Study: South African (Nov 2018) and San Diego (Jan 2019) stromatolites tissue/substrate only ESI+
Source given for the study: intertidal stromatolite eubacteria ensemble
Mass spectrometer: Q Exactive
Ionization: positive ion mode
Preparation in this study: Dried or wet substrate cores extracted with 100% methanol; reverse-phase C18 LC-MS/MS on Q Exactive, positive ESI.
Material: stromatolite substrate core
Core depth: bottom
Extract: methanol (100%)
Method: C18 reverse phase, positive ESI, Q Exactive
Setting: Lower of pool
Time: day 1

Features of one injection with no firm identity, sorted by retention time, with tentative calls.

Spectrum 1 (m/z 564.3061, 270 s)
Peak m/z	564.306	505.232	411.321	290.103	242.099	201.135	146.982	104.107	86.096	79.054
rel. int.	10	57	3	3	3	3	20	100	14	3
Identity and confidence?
Tentatively the lipid LPC 20:5 (C28H48NO7P, [M+Na]+). (p = 0.50).
Fragment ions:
564.306 C28H48NNaO7P+ precursor
505.232 C25H39NaO7P+ (loss of C3H9N)
146.982 C2H5NaO4P+
104.107 C5H14NO+
86.096 C5H12N+

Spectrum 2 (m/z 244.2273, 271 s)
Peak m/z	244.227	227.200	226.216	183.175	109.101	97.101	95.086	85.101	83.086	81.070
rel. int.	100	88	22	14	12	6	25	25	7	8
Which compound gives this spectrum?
Tentatively N-lauroylethanolamine, CCCCCCCCCCCC(=O)NCCO or a related isomer (C14H29NO2, [M+H]+). Likely class: Organonitrogen compounds. (p = 0.52).
Fragment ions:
244.227 C14H30NO2+ precursor
227.200 C14H27O2+ (loss of NH3)
226.216 C14H28NO+ (loss of H2O)
183.175 C12H23O+ (loss of C2H7NO)
109.101 C8H13+
97.101 C7H13+
95.086 C7H11+
85.101 C6H13+
83.086 C6H11+
81.070 C6H9+
Chance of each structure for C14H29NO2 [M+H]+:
N-lauroylethanolamine, CCCCCCCCCCCC(=O)NCCO, p=0.52
N-(3-hydroxypropyl)undecanamide, CCCCCCCCCCC(=O)NCCCO, p=0.11
2-aminoethyl dodecanoate, CCCCCCCCCCCC(=O)OCCN, p=0.05
other, p=0.32

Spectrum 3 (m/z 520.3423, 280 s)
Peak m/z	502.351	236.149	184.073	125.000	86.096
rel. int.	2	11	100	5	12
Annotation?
Likely formula C26H50NO7P ([M+H]+, ion C26H51NO7P+). Likely class: Glycerophospholipids. (p = 0.93).
Fragment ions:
184.073 C5H15NO4P+
125.000 C2H6O4P+
86.096 C5H12N+

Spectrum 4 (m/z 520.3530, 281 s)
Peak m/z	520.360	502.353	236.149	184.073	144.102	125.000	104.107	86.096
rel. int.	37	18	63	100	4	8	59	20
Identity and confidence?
Low-mass fragments fit 104.107 C5H14NO+, 86.096 C5H12N+.

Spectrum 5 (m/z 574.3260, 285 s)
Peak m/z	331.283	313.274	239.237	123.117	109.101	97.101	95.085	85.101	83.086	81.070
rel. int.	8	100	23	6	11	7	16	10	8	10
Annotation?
Tentatively the lipid SQMG 16:0 (C25H48O11S, [M+NH4]+). (p = 0.59).
Fragment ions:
331.283 C19H39O4+
313.274 C19H37O3+
239.237 C16H31O+
123.117 C9H15+
109.101 C8H13+
97.101 C7H13+
95.085 C7H11+
85.101 C6H13+
83.086 C6H11+
81.070 C6H9+

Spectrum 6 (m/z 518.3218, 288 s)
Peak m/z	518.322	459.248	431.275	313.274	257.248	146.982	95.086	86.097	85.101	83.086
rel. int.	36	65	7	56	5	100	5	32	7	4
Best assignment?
Likely the lipid LPC 16:0 (C24H50NO7P, [M+Na]+). (p = 0.71).
Fragment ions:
518.322 C24H50NNaO7P+ precursor
459.248 C21H41NaO7P+ (loss of C3H9N)
313.274 C19H37O3+
257.248 C16H33O2+
146.982 C2H5NaO4P+
95.086 C7H11+
86.097 C5H12N+
85.101 C6H13+
83.086 C6H11+

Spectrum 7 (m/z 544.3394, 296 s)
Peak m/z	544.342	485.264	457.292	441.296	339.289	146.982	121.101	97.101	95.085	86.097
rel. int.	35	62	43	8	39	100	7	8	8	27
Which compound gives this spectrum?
Likely formula C26H52NO7P ([M+Na]+, ion C26H52NNaO7P+). Likely class: Glycerophospholipids. (p = 0.92).
Fragment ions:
544.342 C26H52NNaO7P+ precursor
485.264 C23H43NaO7P+ (loss of C3H9N)
339.289 C21H39O3+
146.982 C2H5NaO4P+
121.101 C9H13+
97.101 C7H13+
95.085 C7H11+
86.097 C5H12N+

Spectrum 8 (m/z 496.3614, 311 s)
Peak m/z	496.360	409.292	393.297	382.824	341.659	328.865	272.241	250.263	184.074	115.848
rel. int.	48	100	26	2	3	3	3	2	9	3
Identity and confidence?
Tentative composition C26H51NNaO6+. This scan alone may not settle the call. (p = 0.72).
Fragment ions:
496.360 C26H51NNaO6+ precursor
409.292 C22H42NaO5+ (loss of C4H9NO)
393.297 C22H42NaO4+

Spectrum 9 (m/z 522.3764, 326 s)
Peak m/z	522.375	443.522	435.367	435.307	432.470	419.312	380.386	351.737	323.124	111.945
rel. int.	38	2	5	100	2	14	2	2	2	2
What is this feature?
Composition C28H53NNaO6+; not identified further. This scan alone may not settle the call. (p = 0.90).
Fragment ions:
522.375 C28H53NNaO6+ precursor
435.367 C24H51O6+ (loss of C4H2NNa)
435.307 C24H44NaO5+ (loss of C4H9NO)
419.312 C24H44NaO4+

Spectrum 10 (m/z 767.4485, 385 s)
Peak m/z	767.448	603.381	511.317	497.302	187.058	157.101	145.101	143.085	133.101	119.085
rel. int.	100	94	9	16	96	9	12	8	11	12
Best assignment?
Likely formula C46H64O8 ([M+Na]+, ion C46H64NaO8+). Likely class: Prenol lipids. (p = 0.87).
Fragment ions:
767.448 C46H64NaO8+ precursor
603.381 C40H52NaO3+
511.317 C33H44NaO3+
497.302 C32H42NaO3+
187.058 C6H12NaO5+
157.101 C12H13+
145.101 C11H13+
143.085 C11H11+
133.101 C10H13+
119.085 C9H11+

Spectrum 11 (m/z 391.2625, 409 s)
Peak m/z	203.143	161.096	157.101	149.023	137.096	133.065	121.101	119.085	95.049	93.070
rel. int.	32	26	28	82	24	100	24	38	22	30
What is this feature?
Tentative composition C27H35O2+. (p = 0.61).
Fragment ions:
203.143 C14H19O+
161.096 C11H13O+
157.101 C12H13+
137.096 C9H13O+
133.065 C9H9O+
121.101 C9H13+
119.085 C9H11+
95.049 C6H7O+
93.070 C7H9+
Chance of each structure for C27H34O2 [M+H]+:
CC(C=CC=O)=CC=CC=C(C)C=CC=C(C)C=CC1=C(C)C(=O)CCC1(C)C (in silico), p=0.21
other, p=0.79

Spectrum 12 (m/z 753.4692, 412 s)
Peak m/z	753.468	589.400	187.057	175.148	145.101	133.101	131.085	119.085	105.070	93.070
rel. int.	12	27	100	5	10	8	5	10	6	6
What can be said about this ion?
Likely formula C46H66O7 ([M+Na]+, ion C46H66NaO7+). Likely class: Prenol lipids. (p = 0.72).
Fragment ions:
753.468 C46H66NaO7+ precursor
589.400 C40H54NaO2+
187.057 C6H12NaO5+
175.148 C13H19+
145.101 C11H13+
133.101 C10H13+
131.085 C10H11+
119.085 C9H11+
105.070 C8H9+
93.070 C7H9+
Chance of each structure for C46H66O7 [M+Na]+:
Myxoxanthophyll, CC(C=CC=C(C)C=CC=C(C)C=CC(OC1OC(C)C(O)C(O)C1O)C(C)(C)O)=CC=CC=C(C)C=CC=C(C)C=CC1=C(C)CC(O)CC1(C)C, p=0.16
other, p=0.84

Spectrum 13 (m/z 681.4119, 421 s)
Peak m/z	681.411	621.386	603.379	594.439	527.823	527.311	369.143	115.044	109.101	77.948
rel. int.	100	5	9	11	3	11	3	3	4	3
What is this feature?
Composition C42H58NaO6+; not identified further. This scan alone may not settle the call.

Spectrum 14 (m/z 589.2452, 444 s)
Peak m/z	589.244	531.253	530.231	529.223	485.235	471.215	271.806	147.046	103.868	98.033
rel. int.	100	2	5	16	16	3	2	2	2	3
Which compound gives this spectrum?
Losses from the precursor: C2H4O2 to 529.223. Tentative formulas, best first: C30H36F3N4O3S+ (score 0.11, explains 86%).

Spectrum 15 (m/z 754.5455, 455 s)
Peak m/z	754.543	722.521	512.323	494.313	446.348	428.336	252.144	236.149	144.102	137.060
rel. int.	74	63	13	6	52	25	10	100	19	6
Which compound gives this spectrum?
Losses from the precursor: CH4O to 722.521. Tentative formulas, best first: C42H76NO10+ (score 0.76, explains 88%). The first would be C42H75NO10 as [M+H]+. Assuming C42H76NO10+: fragment formulas: 722.521 C41H72NO9+, 512.323 C27H46NO8+, 494.313 C27H44NO7+, 446.348 C24H48NO6+, 428.336 C24H46NO5+, 252.144 C10H22NO6+, 236.149 C10H22NO5+, 144.102 C7H14NO2+, 137.060 C8H9O2+.
